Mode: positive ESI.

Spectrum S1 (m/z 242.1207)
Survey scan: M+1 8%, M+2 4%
m=56.035 i=3
m=63.999 i=4
m=72.054 i=4
m=93.058 i=6
m=106.066 i=67 C7H8N+
m=196.079 i=6
m=205.972 i=4
m=214.087 i=8
m=242.121 i=100 C12H20NO2S+ (precursor)
Annotation: C12H20NO2S+; most likely C12H19NO2S as [M+H]+. No structure assigned. A better scan would help confirm this. Confidence 0.90. RT = 14.0 min Energy setting: 40.

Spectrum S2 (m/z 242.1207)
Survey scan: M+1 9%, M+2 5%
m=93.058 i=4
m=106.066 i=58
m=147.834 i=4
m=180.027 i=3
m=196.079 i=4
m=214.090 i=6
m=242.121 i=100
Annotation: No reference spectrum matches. Formula candidates: C12H20NO2S+, score 0.32. Losses from the precursor: C2H4 to 214.090. Small ions: 106.066 C7H8N+. RT = 14.1 min Energy setting: 40.

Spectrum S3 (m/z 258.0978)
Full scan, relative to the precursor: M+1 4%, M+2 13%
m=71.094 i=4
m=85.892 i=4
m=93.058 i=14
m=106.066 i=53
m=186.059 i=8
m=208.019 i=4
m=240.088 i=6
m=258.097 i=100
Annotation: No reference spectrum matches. Formula candidates: C11H16NO6+, score 0.79. If right, neutral C11H15NO6, [M+H]+. If C11H16NO6+: fragments: 240.088 C11H14NO5+, 106.066 C7H8N+. Losses from the precursor: H2O to 240.088. RT = 14.1 min Energy setting: 40.

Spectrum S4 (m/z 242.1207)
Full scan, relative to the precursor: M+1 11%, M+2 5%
m=54.914 i=3
m=79.910 i=3
m=106.066 i=60 C7H8N+
m=214.090 i=5 C10H16NO2S+ loss of C2H4
m=242.121 i=100 C12H20NO2S+ (precursor)
Annotation: C12H20NO2S+; most likely C12H19NO2S as [M+H]+. No structure assigned. Confidence 0.76. RT = 14.1 min Energy setting: 40.

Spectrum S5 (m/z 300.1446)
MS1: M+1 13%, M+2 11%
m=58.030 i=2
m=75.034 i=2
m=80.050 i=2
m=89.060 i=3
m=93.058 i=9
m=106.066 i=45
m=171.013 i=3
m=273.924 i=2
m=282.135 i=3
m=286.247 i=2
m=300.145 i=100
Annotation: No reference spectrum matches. Formula candidates: C14H22NO6+, score 0.88. If right, neutral C14H21NO6, [M+H]+. If C14H22NO6+: main product ions: 282.135 C14H20NO5+, 106.066 C7H8N+, 89.060 C4H9O2+, 80.050 C5H6N+. RT = 14.2 min Energy setting: 40.

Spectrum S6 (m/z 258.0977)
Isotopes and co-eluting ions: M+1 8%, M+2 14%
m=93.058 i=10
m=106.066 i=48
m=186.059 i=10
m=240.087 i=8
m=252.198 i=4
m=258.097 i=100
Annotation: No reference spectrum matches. Formula candidates: C11H16NO6+, score 0.79. If right, neutral C11H15NO6, [M+H]+. Small ions: 106.066 C7H8N+. RT = 14.2 min Energy setting: 40.

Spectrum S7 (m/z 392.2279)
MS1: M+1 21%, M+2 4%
m=69.034 i=9 C4H5O+
m=113.060 i=100 C6H9O2+
m=148.014 i=3
m=256.192 i=4
m=301.792 i=8
m=374.399 i=3
m=388.889 i=4
Annotation: [M+NH4]+ of C18H30O8; a weak lead is C=C(C)C(=O)OCCOCCOCCOCCOCCOC(=O)C(=C)C or something close to it. Confidence 0.52. RT = 14.2 min Energy setting: 40.
Chance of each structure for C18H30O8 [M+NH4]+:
  C=C(C)C(=O)OCCOCCOCCOCCOCCOC(=O)C(=C)C, p=37%
  something else, p=63%

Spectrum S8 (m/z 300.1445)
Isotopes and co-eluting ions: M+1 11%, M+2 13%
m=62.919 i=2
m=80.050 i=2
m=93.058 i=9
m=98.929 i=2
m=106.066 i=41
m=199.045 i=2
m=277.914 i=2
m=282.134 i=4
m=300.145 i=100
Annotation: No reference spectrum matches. Formula candidates: C14H22NO6+, score 0.85. If right, neutral C14H21NO6, [M+H]+. If C14H22NO6+: main product ions: 106.066 C7H8N+, 80.050 C5H6N+. RT = 14.2 min Energy setting: 40.

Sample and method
Sample origin: Homo sapiens
Instrument: Thermo Q Exactive HF hybrid Orbitrap
This injection: strain: A549; material: A549 cells; time: 4 days; treatment: mock infection (DMEM only)
Dataset: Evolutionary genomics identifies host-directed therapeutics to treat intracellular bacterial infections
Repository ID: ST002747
